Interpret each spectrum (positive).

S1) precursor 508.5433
116.1415 5
193.0455 5
242.2833 6 C16H36N+
256.2624 33 C16H34NO+
270.2743 5
270.3151 6 C18H40N+
271.3205 4
284.2941 24 C18H38NO+
285.2991 6
354.3708 6 C23H48NO+
372.7834 6
505.3454 7
506.0741 6
508.5457 100 C34H70NO+ precursor
Interpretation: [M+H]+ of C34H69NO; a weak lead is N-hexadecyloctadecanamide, CCCCCCCCCCCCCCCCCC(=O)NCCCCCCCCCCCCCCCC or something close to it. Retention time: 607 s.
Ranked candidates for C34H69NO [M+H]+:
  N-octadecylhexadecanamide, CCCCCCCCCCCCCCCCCCNC(=O)CCCCCCCCCCCCCCC 30%
  N-hexadecyloctadecanamide, CCCCCCCCCCCCCCCCCC(=O)NCCCCCCCCCCCCCCCC 30%
  other 40%

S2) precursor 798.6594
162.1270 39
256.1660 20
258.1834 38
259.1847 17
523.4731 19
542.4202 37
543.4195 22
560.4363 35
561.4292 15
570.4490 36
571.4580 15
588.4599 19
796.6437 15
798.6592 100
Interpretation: By mass alone: 162.1270 C11H16N+. Retention time: 653 s.

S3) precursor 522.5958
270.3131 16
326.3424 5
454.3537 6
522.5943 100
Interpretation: Ion formula C36H76N+; adduct and structure open. Retention time: 713 s.

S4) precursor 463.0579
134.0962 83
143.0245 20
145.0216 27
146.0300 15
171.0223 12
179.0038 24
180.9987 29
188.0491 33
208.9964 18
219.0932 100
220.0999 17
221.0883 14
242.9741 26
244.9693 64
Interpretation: By mass alone: 134.0962 C9H12N+. Retention time: 368 s.

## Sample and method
Source given for the study: Alcyonacea
Mass spectrometer: maXis 4G
Study design: Extracts of coral samples and some cyanobacterial collections were profiled by LC-MS/MS for a GNPS molecular networking survey.
Preparation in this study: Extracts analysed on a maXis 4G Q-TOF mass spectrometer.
Method: maXis 4G, LC-MS/MS
Title: SIO coral
